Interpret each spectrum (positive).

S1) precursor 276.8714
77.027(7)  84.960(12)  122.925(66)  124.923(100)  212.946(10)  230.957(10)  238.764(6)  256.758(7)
Reads as inorganic or metal-containing ion. RT 1.2 min.

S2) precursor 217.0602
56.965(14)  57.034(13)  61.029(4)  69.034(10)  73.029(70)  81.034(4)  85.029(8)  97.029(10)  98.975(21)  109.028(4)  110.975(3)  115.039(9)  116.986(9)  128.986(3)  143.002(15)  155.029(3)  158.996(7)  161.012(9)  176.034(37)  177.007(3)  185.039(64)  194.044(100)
Fragments with one fitting formula: 115.039 C5H7O3+, 97.029 C5H5O2+, 85.029 C4H5O2+, 73.029 C3H5O2+, 69.034 C4H5O+, 57.034 C3H5O+. No formula scored well. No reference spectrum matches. RT 1.3 min.

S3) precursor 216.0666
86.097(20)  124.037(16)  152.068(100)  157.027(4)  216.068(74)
Formula candidates: C7H15NNaO3S+ (76% of fragment height). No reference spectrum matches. RT 1.5 min.

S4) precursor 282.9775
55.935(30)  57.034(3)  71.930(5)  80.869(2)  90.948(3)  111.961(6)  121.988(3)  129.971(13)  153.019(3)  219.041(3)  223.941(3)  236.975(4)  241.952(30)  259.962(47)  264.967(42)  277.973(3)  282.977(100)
Reads as inorganic or metal-containing ion. RT 4.4 min.

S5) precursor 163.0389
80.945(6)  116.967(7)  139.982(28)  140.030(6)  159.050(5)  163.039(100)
Tentative composition C9H7O3+. RT 8.0 min.

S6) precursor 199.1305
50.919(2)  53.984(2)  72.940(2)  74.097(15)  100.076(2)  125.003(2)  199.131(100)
Fragments with one fitting formula: 74.097 C4H12N+. No formula scored well. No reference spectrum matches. RT 15.2 min.

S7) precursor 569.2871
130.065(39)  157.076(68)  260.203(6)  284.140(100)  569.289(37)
[M+H]+ of C32H36N6O4; a weak lead is Eurocristatine, CC(C)C1NC(=O)C2CC3(C45CC6C(=O)NC(C(C)C)C(=O)N6C4Nc4ccccc45)c4ccccc4NC3N2C1=O or something close to it. RT 16.0 min.
Candidates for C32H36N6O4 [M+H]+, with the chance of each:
- 68% Eurocristatine, CC(C)C1NC(=O)C2CC3(C45CC6C(=O)NC(C(C)C)C(=O)N6C4Nc4ccccc45)c4ccccc4NC3N2C1=O
- 32% other
Annotated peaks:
- 130.065 C9H8N+
- 157.076 C10H9N2+
- 284.140 C16H18N3O2+
- 569.289 C32H37N6O4+ (precursor)

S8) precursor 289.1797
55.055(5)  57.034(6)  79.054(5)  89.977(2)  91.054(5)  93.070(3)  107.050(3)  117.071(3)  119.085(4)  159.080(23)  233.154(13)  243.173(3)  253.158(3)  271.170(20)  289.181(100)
Ion formula C18H25O3+; adduct and structure open. This scan alone may not settle the call. RT 17.1 min.
Annotated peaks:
- 55.055 C4H7+
- 57.034 C3H5O+
- 79.054 C6H7+
- 91.054 C7H7+
- 93.070 C7H9+
- 107.050 C7H7O+
- 117.071 C9H9+
- 119.085 C9H11+
- 159.080 C11H11O+
- 233.154 C15H21O2+ loss of C3H4O
- 271.170 C18H23O2+ loss of H2O
- 289.181 C18H25O3+ (precursor)

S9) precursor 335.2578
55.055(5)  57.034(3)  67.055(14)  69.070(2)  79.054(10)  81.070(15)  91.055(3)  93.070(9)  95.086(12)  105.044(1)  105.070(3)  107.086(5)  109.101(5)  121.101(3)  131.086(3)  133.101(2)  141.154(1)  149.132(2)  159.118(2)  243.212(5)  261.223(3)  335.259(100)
A weak lead: MG 18:3, C21H36O4, [M+H-H2O]+. RT 17.2 min.
Annotated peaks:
- 55.055 C4H7+
- 57.034 C3H5O+
- 67.055 C5H7+
- 69.070 C5H9+
- 79.054 C6H7+
- 81.070 C6H9+
- 91.055 C7H7+
- 93.070 C7H9+
- 95.086 C7H11+
- 105.070 C8H9+
- 107.086 C8H11+
- 109.101 C8H13+
- 121.101 C9H13+
- 131.086 C10H11+
- 133.101 C10H13+
- 149.132 C11H17+
- 159.118 C12H15+
- 243.212 C18H27+ loss of C3H8O3
- 335.259 C21H35O3+ (precursor)

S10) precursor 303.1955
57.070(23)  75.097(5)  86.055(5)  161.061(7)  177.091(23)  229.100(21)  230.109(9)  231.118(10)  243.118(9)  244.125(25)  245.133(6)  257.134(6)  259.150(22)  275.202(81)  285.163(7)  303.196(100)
Losses from the precursor: CO to 275.202. Fragments with one fitting formula: 57.070 C4H9+. No formula scored well. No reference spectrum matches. RT 18.2 min.

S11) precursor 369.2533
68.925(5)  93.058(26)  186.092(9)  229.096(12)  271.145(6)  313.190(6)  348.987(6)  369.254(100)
Tentatively 1-tert-butyl-3-[4-phenoxy-2,6-di(propan-2-yl)phenyl]urea, CC(C)c1cc(Oc2ccccc2)cc(C(C)C)c1NC(=O)NC(C)(C)C (C23H32N2O2, [M+H]+). RT 18.7 min.
Candidates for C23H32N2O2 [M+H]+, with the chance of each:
- 52% 1-tert-butyl-3-[4-phenoxy-2,6-di(propan-2-yl)phenyl]urea, CC(C)c1cc(Oc2ccccc2)cc(C(C)C)c1NC(=O)NC(C)(C)C
- 48% other
Annotated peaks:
- 93.058 C6H7N+•
- 186.092 C12H12NO+
- 271.145 C16H19N2O2+ loss of C7H14
- 369.254 C23H33N2O2+ (precursor)

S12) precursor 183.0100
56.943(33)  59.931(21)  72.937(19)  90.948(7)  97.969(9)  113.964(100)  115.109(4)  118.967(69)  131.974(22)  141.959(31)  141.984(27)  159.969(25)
Reads as inorganic or metal-containing ion. RT 18.8 min.

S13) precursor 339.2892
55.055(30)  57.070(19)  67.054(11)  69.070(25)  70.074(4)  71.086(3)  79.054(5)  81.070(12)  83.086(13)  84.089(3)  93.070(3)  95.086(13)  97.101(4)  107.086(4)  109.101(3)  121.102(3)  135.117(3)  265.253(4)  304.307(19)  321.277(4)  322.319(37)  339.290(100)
Ion formula C21H39O3+; adduct and structure open. RT 19.0 min.
Annotated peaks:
- 55.055 C4H7+
- 57.070 C4H9+
- 67.054 C5H7+
- 69.070 C5H9+
- 71.086 C5H11+
- 79.054 C6H7+
- 81.070 C6H9+
- 83.086 C6H11+
- 93.070 C7H9+
- 95.086 C7H11+
- 97.101 C7H13+
- 107.086 C8H11+
- 109.101 C8H13+
- 121.102 C9H13+
- 135.117 C10H15+
- 265.253 C18H33O+ loss of C3H6O2
- 339.290 C21H39O3+ (precursor)

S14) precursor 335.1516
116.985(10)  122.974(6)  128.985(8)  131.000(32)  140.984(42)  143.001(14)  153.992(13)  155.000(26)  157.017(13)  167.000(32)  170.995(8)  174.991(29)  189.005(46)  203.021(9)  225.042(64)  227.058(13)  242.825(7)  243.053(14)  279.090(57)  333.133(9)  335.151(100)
Probably not a sample metabolite as such: nickel adduct ion, NiC18H29O2+. RT 19.3 min.

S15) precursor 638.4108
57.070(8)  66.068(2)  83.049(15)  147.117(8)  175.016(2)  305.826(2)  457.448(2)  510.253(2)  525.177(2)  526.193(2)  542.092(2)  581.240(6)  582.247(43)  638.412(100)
Fragments with one fitting formula: 147.117 C11H15+, 83.049 C5H7O+, 57.070 C4H9+. No formula scored well. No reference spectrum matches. RT 19.5 min.

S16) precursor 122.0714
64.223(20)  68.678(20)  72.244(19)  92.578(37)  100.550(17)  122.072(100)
Ion formula C6H8N3+; adduct and structure open. This scan alone may not settle the call. RT 20.4 min.

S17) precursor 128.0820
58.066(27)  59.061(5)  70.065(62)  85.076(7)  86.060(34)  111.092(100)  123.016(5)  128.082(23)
Tentative composition C5H10N3O+. RT 21.2 min.
Annotated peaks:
- 58.066 C3H8N+ loss of C2H2N2O
- 59.061 C2H7N2+ loss of C3H3NO
- 70.065 C4H8N+ loss of CH2N2O
- 85.076 C4H9N2+ loss of HNCO
- 86.060 C4H8NO+ loss of CH2N2
- 128.082 C5H10N3O+ (precursor)

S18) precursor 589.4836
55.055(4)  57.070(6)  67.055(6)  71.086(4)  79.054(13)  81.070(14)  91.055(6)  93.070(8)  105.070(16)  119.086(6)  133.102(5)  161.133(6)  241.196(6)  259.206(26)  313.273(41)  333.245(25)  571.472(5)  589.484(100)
Ion formula C37H65O5+; adduct and structure open. RT 21.3 min.
Annotated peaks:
- 55.055 C4H7+
- 57.070 C4H9+
- 67.055 C5H7+
- 71.086 C5H11+
- 79.054 C6H7+
- 81.070 C6H9+
- 91.055 C7H7+
- 93.070 C7H9+
- 105.070 C8H9+
- 119.086 C9H11+
- 133.102 C10H13+
- 161.133 C12H17+
- 241.196 C18H25+
- 259.206 C18H27O+
- 571.472 C37H63O4+ loss of H2O
- 589.484 C37H65O5+ (precursor)

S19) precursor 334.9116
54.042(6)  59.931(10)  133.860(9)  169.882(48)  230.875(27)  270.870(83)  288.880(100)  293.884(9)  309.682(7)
Reads as inorganic or metal-containing ion. RT 22.8 min.

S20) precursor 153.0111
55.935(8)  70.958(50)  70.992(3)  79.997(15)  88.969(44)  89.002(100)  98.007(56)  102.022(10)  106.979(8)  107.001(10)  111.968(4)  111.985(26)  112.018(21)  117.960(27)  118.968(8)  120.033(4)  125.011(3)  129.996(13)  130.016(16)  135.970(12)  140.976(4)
Reads as inorganic or metal-containing ion. This scan alone may not settle the call. RT 23.3 min.

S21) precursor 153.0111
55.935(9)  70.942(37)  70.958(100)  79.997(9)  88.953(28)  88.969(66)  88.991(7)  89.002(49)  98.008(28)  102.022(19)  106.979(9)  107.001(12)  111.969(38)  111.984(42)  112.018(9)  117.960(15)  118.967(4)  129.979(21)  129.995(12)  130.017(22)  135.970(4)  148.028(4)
Reads as inorganic or metal-containing ion. RT 24.5 min.

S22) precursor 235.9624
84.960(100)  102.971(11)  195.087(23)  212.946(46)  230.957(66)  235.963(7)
Reads as inorganic or metal-containing ion. RT 24.8 min.

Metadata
Organism: Camellia sinensis
Acquired on: Thermo Q-Exactive Focus
Study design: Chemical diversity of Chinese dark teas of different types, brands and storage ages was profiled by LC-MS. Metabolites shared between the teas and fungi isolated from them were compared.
Sample metadata: factory: Hunan Baishaxi Tea Factory Co. Ltd; time: 2 years storage; treatment: Fuzhuan brick tea; material: dark tea leaves
Project: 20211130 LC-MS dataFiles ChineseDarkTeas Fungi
